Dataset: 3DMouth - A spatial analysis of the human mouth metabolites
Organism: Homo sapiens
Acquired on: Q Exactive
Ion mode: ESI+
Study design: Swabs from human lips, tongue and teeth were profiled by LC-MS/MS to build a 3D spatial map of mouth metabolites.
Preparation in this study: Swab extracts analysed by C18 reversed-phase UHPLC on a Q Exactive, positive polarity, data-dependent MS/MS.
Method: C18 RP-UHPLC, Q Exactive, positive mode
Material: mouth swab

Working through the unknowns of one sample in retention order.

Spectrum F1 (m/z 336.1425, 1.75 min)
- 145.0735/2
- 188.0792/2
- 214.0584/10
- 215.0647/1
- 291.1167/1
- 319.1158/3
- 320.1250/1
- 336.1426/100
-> Likely formula C16H19N5O2 ([M+Na]+, ion C16H19N5NaO2+). Confidence 0.82.
Annotated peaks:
188.0792 = C8H11N3NaO+
214.0584 = C9H9N3NaO2+
319.1158 = C16H16N4NaO2+
336.1426 = C16H19N5NaO2+ (precursor)

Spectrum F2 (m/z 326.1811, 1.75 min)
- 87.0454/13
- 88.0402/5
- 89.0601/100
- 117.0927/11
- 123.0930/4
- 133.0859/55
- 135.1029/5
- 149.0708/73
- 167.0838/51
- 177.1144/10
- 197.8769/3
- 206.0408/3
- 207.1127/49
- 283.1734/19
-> Likely formula C13H27NO8 ([M+H]+, ion C13H28NO8+). Confidence 0.86.
Annotated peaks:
87.0454 = C4H7O2+
88.0402 = C3H6NO2+
89.0601 = C4H9O2+
117.0927 = C6H13O2+
135.1029 = C6H15O3+
177.1144 = C8H17O4+
Ranked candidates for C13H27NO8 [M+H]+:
NC(=O)OCCOCCOCCOCCOCCOCCO (0.47)
something else (0.53)

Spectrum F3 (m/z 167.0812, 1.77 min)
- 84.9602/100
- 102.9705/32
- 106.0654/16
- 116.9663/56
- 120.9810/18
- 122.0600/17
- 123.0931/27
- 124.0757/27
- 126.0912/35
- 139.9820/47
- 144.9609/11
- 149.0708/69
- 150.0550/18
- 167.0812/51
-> Likely formula C8H10N2O2 ([M+H]+, ion C8H11N2O2+). Some main peaks are unassigned, so the spectrum may be mixed.

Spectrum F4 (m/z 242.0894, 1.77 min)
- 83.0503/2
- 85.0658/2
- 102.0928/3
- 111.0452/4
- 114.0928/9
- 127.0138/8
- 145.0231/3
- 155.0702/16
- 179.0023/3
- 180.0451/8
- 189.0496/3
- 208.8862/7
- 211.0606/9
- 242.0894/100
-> Composition C11H13N3NaO2+; not identified further. This ion alone may not settle the call.

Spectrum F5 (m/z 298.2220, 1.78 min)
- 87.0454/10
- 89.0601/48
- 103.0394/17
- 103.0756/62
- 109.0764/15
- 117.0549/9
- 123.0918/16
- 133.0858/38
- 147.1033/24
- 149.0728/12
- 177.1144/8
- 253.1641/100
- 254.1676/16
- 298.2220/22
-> Tentative composition C13H32NO6+. Confidence 0.57.
Annotated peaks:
87.0454 = C4H7O2+
89.0601 = C4H9O2+
103.0394 = C4H7O3+
103.0756 = C5H11O2+
117.0549 = C5H9O3+
147.1033 = C7H15O3+
253.1641 = C11H25O6+
298.2220 = C13H32NO6+ (precursor)

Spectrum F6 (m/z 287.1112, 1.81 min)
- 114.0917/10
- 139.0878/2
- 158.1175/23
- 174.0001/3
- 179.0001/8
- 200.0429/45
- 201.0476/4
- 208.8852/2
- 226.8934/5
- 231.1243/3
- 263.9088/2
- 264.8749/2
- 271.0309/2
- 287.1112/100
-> Likely formula C12H16N4O3 ([M+Na]+, ion C12H16N4NaO3+). This ion alone may not settle the call. Confidence 0.81.
Annotated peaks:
114.0917 = C6H12NO+
139.0878 = C7H11N2O+
200.0429 = C8H7N3NaO2+
287.1112 = C12H16N4NaO3+ (precursor)

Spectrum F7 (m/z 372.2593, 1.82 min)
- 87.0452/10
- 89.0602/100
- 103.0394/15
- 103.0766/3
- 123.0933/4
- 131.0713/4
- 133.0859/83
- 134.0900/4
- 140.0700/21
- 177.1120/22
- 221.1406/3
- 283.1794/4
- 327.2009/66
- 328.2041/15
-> Tentative composition C16H38NO8+. Confidence 0.87.
Annotated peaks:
87.0452 = C4H7O2+
89.0602 = C4H9O2+
103.0394 = C4H7O3+
177.1120 = C8H17O4+
327.2009 = C14H31O8+

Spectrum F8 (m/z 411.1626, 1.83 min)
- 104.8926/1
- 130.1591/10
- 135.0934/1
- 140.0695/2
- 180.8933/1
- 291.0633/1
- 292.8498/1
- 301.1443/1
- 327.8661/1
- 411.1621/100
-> Tentative composition C16H23N6O7+. This scan alone may not settle the call.

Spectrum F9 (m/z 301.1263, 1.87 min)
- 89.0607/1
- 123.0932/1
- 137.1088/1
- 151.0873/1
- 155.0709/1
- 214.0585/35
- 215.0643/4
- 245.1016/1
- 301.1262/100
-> Likely formula C13H18N4O3 ([M+Na]+, ion C13H18N4NaO3+). This ion alone may not settle the call. Confidence 0.73.
Annotated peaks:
214.0585 = C9H9N3NaO2+
301.1262 = C13H18N4NaO3+ (precursor)

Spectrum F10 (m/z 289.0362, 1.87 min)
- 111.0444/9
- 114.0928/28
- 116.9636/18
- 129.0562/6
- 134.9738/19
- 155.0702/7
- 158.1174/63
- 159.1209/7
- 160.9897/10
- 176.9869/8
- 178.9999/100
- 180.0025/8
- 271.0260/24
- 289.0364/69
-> Neutral losses: H2O to 271.0260. No confident formula. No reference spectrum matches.

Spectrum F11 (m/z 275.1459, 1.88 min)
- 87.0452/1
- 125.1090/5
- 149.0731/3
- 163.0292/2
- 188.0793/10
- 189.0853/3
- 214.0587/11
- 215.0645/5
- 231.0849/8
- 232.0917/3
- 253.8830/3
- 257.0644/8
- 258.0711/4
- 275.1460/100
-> Composition C11H24NaO6+; not identified further. This ion alone may not settle the call.

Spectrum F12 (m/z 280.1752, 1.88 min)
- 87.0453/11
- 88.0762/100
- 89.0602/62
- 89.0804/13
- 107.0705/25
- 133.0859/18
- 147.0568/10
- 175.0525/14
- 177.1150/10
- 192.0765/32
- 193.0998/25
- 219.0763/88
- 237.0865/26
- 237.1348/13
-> Tentative composition C12H26NO6+. This scan alone may not settle the call. Confidence 0.74.
Annotated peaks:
87.0453 = C4H7O2+
89.0602 = C4H9O2+
107.0705 = C4H11O3+
237.1348 = C10H21O6+

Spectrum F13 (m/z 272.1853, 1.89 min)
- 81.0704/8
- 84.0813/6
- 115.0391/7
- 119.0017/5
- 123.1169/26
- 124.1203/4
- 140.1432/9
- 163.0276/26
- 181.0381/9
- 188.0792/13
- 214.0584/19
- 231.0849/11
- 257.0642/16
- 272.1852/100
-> Tentative composition C14H26NO4+. This scan alone may not settle the call.

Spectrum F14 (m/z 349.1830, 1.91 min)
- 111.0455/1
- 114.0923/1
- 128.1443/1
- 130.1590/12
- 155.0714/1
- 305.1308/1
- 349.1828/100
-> Tentative composition C14H30NaO8+. This ion alone may not settle the call.

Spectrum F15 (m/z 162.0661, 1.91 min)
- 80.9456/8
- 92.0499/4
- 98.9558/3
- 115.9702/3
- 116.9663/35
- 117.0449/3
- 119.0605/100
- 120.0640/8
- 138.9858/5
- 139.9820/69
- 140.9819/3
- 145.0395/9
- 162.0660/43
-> Likely formula C8H7N3O ([M+H]+, ion C8H8N3O+).
